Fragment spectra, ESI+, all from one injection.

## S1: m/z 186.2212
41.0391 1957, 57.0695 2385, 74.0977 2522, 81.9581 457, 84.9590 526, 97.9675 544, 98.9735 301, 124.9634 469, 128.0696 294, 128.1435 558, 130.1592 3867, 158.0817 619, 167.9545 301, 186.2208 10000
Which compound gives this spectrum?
Mass differences fit C4H8 to 130.1592. Tentative composition C12H28N+. This spectrum alone may not be enough to confirm it.

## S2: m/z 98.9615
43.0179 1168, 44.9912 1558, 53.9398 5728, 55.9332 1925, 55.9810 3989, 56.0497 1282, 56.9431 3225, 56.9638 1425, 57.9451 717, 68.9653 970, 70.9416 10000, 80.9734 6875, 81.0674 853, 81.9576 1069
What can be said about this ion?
Likely inorganic or metal-containing ion.

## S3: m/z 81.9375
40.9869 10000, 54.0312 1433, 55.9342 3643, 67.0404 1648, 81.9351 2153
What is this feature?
Likely inorganic or metal-containing ion.

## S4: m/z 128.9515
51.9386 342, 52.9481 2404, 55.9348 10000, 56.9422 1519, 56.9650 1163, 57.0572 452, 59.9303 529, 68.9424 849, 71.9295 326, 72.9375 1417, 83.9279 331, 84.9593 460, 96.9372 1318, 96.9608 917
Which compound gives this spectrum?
Likely inorganic or metal-containing ion.

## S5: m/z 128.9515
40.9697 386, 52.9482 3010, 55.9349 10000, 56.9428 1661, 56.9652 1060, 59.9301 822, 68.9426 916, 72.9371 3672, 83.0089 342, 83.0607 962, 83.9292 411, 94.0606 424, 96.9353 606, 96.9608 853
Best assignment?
Likely inorganic or metal-containing ion.

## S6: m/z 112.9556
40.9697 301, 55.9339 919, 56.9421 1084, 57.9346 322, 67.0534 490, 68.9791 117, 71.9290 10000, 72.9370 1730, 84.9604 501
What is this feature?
Likely inorganic or metal-containing ion.

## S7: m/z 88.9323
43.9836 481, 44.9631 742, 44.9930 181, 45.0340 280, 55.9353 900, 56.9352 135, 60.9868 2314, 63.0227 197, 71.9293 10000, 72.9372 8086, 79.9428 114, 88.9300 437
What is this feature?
Likely inorganic or metal-containing ion.

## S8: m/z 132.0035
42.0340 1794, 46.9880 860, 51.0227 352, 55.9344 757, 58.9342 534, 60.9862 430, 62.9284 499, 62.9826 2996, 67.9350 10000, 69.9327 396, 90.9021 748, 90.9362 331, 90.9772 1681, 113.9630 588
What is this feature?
Likely inorganic or metal-containing ion.

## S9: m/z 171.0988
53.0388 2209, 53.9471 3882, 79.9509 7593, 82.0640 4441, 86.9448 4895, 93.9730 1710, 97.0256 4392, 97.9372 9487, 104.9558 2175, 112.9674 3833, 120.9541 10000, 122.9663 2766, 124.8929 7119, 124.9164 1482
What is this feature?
Tentative composition C7H16NaO3+. Some main peaks are unassigned, so the spectrum may be mixed.

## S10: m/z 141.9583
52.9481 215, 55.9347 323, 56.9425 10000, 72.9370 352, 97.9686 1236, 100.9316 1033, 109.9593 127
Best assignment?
Likely inorganic or metal-containing ion.

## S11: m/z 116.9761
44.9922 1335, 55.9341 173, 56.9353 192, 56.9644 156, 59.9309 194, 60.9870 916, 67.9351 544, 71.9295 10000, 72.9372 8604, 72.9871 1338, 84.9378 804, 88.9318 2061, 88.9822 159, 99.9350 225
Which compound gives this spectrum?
Likely inorganic or metal-containing ion.

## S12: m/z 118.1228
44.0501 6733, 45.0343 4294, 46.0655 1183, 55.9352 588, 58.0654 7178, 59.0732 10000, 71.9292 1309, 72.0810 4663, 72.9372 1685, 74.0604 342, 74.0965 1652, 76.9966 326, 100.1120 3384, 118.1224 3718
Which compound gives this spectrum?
Mass differences fit H2O to 100.1120, C2H6O to 72.0810. [M+H]+ of C6H15NO, probably N,N-Diethylethanolamine, CCN(CC)CCO. Class: Organonitrogen compounds.
Structure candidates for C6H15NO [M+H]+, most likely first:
  N,N-Diethylethanolamine, CCN(CC)CCO, p=0.79
  not listed, p=0.21

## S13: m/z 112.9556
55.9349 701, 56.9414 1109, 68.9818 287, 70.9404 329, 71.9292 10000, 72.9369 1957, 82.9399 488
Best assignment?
Likely inorganic or metal-containing ion.

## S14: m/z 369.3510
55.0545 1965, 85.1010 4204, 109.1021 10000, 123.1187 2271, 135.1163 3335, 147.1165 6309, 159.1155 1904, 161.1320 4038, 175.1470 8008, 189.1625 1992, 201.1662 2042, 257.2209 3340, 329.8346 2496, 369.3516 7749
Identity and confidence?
Composition C27H45+; not identified further. Class: Steroids and steroid derivatives.
Structure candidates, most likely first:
  Cholesterol, CC(C)CCCC(C)C1CCC2C3CC=C4CC(O)CCC4(C)C3CCC12C as [M+H-H2O]+, p=0.20
  CC(C)CCCC(C)C1CCC2C3CCC4CC(O)(O)CCC4(C)C3CCC12C as [M+H-2H2O]+, p=0.10
  CC(C)CCCC(C)C1CCC2C3CC(O)C4=CCCCC4(C)C3CCC12C as [M+H-H2O]+, p=0.05
  CC(C)CCCC(C)C1CCC2C3C(O)CC4=CCCCC4(C)C3CCC12C as [M+H-H2O]+, p=0.05
  not listed, p=0.60

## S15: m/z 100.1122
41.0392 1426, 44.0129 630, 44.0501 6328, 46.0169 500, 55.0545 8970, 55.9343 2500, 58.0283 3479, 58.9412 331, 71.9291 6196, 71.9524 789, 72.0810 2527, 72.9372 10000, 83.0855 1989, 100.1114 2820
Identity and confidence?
Mass differences fit NH3 to 83.0855, C2H4 to 72.0810, C2H7N to 55.0545, C4H8 to 44.0501. C6H14N+; most likely C6H13N as [M+H]+. No structure assigned.

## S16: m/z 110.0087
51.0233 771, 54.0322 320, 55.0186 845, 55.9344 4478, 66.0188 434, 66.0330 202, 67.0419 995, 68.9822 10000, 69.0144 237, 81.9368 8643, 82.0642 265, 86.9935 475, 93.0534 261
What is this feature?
Likely inorganic or metal-containing ion.

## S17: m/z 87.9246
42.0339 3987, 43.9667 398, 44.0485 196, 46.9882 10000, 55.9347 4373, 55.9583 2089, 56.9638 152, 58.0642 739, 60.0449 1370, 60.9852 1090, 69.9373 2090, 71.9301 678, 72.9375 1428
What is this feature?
Likely inorganic or metal-containing ion.

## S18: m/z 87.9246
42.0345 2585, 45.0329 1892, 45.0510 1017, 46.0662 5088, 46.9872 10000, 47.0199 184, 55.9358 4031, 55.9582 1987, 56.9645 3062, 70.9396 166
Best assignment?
No formula scored well. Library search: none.

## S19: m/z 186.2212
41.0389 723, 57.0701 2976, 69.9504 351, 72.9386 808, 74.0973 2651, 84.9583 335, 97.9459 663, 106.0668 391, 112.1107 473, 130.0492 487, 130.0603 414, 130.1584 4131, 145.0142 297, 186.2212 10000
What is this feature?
Mass differences fit C4H8 to 130.1584. Tentative composition C12H28N+. This spectrum alone may not be enough to confirm it.

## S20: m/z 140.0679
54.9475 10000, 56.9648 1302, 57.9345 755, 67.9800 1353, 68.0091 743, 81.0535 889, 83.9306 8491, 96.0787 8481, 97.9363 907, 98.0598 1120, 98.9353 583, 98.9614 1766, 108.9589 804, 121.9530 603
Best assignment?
Mass differences fit CO2 to 96.0787. Tentative composition C5H11NNaO2+. This spectrum alone may not be enough to confirm it. Some main peaks are unassigned, so the spectrum may be mixed.

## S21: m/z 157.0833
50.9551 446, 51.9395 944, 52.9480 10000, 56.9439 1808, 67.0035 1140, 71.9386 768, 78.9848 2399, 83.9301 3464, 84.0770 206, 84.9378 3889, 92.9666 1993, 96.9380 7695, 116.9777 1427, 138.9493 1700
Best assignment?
Likely inorganic or metal-containing ion.

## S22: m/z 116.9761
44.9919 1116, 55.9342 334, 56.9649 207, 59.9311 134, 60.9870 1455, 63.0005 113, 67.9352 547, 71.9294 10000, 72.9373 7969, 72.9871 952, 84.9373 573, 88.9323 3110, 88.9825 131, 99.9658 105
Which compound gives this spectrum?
Likely inorganic or metal-containing ion.

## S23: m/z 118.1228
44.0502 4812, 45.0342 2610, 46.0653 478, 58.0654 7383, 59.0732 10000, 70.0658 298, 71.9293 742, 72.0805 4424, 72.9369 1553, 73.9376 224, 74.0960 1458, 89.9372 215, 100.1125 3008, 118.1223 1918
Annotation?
Mass differences fit H2O to 100.1125, C2H6O to 72.0805. [M+H]+ of C6H15NO, probably N,N-Diethylethanolamine, CCN(CC)CCO. Class: Organonitrogen compounds.
Structure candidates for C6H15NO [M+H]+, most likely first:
  N,N-Diethylethanolamine, CCN(CC)CCO, p=0.80
  not listed, p=0.20

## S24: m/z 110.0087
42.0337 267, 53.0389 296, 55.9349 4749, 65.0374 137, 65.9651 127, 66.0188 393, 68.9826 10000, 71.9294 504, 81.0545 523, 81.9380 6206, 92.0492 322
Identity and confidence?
Likely inorganic or metal-containing ion.

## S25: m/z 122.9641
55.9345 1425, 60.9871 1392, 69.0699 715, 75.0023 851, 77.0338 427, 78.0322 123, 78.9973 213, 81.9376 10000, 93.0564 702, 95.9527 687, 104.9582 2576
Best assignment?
Likely inorganic or metal-containing ion.

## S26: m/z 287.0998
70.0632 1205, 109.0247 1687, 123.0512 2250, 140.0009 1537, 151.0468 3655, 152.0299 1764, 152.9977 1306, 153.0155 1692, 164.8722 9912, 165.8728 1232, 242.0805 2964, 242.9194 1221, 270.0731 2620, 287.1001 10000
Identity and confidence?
Mass differences fit NH3 to 270.0731. Tentative composition C13H16N2NaO4+.

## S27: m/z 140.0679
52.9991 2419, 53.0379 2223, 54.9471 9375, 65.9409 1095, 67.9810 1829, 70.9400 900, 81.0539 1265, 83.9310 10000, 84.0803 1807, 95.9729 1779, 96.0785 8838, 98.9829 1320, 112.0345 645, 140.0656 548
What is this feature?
Mass differences fit CO2 to 96.0785. Tentative composition C5H11NNaO2+. This spectrum alone may not be enough to confirm it. Some main peaks are unassigned, so the spectrum may be mixed.

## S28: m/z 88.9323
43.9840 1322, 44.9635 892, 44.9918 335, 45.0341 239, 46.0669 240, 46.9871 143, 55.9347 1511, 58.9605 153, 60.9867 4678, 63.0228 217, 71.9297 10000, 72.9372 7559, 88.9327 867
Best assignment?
Likely inorganic or metal-containing ion.

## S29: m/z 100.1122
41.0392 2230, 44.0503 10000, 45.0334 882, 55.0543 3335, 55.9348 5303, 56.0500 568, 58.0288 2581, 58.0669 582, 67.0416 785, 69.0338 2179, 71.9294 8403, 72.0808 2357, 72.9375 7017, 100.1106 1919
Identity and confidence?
Mass differences fit C2H4 to 72.0808, C2H7N to 55.0543, C4H8 to 44.0503, C3H9N to 41.0392. C6H14N+; most likely C6H13N as [M+H]+. No structure assigned.

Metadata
Organism or sample type: Homo sapiens
Instrument: 6545 Q-TOF LC/MS
Data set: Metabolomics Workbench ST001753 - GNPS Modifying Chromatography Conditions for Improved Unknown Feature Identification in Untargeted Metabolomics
Keywords: GNPS
Accession: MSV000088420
